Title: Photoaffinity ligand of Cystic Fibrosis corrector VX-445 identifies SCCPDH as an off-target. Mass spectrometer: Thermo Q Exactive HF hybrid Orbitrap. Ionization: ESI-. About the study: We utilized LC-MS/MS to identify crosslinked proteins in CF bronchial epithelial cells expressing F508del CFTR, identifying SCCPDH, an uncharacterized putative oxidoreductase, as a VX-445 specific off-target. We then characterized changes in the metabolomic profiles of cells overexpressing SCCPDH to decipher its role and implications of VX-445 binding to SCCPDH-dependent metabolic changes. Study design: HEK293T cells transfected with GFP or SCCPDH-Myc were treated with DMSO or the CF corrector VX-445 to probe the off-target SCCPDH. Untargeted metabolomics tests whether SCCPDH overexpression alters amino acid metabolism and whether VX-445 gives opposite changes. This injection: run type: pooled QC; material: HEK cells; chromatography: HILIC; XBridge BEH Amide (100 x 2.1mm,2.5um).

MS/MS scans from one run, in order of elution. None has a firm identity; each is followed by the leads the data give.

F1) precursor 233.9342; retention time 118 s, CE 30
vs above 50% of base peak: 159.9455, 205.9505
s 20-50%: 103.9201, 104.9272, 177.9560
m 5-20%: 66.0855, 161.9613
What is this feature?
Reads as inorganic or metal-containing ion. (p = 0.80)

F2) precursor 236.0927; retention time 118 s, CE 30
vs above 50% of base peak: 88.0405 [C3H6NO2-], 236.0924 [precursor]
s 20-50%: 119.9230
m 5-20%: 84.9912, 89.9256, 91.0552 [C7H7-], 147.0439 [C9H7O2- (C3H7NO2 lost)], 151.9129, 199.9413, 216.9881
Best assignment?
[M-H]- of C12H15NO4; a weak lead is N-lactoyl-phenylalanine, CC(O)C(=O)NC(Cc1ccccc1)C(=O)O or something close to it. Likely class: Carboxylic acids and derivatives. (p = 0.64).
Possible structures for C12H15NO4 [M-H]- (probability): N-lactoyl-phenylalanine, CC(O)C(=O)NC(Cc1ccccc1)C(=O)O (0.07) | 1-carboxyethylphenylalanine, CC(NC(Cc1ccccc1)C(=O)O)C(=O)O (0.05) | something else (0.88)

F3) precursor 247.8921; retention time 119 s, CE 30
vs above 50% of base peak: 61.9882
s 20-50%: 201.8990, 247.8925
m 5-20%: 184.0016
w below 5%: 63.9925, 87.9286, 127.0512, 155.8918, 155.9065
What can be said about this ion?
Reads as inorganic or metal-containing ion. (p = 0.80)

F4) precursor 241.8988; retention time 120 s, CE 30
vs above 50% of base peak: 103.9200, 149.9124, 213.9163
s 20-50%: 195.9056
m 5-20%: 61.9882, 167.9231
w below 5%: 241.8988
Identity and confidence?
Reads as inorganic or metal-containing ion. (p = 0.80)

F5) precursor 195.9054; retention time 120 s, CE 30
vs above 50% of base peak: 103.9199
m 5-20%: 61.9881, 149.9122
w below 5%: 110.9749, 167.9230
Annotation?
Reads as inorganic or metal-containing ion. (p = 0.80)

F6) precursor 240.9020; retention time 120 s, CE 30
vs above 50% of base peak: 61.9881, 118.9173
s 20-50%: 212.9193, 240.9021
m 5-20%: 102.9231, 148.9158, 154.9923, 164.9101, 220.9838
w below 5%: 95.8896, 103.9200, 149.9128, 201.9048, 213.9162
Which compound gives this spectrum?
Reads as inorganic or metal-containing ion. (p = 0.80)

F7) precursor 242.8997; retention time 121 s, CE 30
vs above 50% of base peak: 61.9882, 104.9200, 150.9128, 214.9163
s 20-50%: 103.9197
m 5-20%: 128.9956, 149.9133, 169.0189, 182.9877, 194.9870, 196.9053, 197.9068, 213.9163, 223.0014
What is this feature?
Reads as inorganic or metal-containing ion. (p = 0.80)

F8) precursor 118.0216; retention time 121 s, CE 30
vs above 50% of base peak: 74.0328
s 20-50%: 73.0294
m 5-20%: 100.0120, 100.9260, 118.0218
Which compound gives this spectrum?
Best ion formula, uncertain: C4H5O4-. What was isolated is the M+1 isotope of that ion.

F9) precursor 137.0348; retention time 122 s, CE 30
vs above 50% of base peak: 93.0457 [C5H5N2- (CO2 lost)]
m 5-20%: 137.0349 [precursor]
w below 5%: 66.0350
Best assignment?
C6H5N2O2-; most likely C6H6N2O2 as [M-H]-. No structure assigned. This scan alone may not settle the call. (p = 0.91).
Possible structures for C6H6N2O2 [M-H]- (probability): 2-aminonicotinic acid, Nc1ncccc1C(=O)O (0.24) | 6-aminonicotinic acid, Nc1ccc(C(=O)O)cn1 (0.04) | 4-aminonicotinic acid, Nc1ccncc1C(=O)O (0.04) | something else (0.68)

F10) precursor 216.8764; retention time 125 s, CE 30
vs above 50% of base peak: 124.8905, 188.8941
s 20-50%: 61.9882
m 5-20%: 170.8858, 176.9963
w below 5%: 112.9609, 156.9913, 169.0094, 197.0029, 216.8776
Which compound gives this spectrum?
Reads as inorganic or metal-containing ion. (p = 0.80)

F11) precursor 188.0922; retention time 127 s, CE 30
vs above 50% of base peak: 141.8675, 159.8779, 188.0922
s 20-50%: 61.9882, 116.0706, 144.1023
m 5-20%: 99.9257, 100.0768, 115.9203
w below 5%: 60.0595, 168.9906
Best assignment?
Ion formula C8H14NO4-; adduct and structure open. Much of the strong signal is not assigned to this ion.

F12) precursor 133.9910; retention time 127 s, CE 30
vs above 50% of base peak: 80.9651 [HO3S- (C3H3N lost)]
m 5-20%: 133.9909 [precursor]
w below 5%: 79.9573, 84.0370, 86.9635, 107.0357, 121.9891
What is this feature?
[M-H]- of C3H5NO3S, probably 2-cyanoethanesulfonic acid, N#CCCS(=O)(=O)O. Likely class: Organic sulfonic acids and derivatives. (p = 0.78).
Possible structures for C3H5NO3S [M-H]- (probability): 2-cyanoethanesulfonic acid, N#CCCS(=O)(=O)O (0.78) | something else (0.22)

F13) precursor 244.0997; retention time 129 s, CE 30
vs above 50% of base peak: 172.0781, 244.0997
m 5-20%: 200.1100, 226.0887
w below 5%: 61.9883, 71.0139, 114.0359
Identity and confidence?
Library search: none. Ranked ion formulas (unconfirmed): C11H18NO3S-, score 0.87. The first would be C11H19NO3S as [M-H]-. Assuming C11H18NO3S-: main product ions: 226.0887 C11H16NO2S-, 200.1100 C10H18NOS-, 172.0781 C8H14NOS-, 71.0139 C3H3O2-. Neutral losses: H2O to 226.0887.

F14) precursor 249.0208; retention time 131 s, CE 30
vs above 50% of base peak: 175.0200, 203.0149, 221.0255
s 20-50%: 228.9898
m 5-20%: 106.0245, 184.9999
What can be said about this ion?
Reads as calcium adduct ion (CaC8H14O4Cl-). (p = 0.71)

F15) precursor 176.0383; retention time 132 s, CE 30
vs above 50% of base peak: 98.0609 [C5H8NO- (CH2O2S lost)]
m 5-20%: 92.9961, 93.0136, 102.8744, 113.0008
What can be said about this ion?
C6H10NO3S-; most likely C6H11NO3S as [M-H]-. No structure assigned. (p = 0.82)
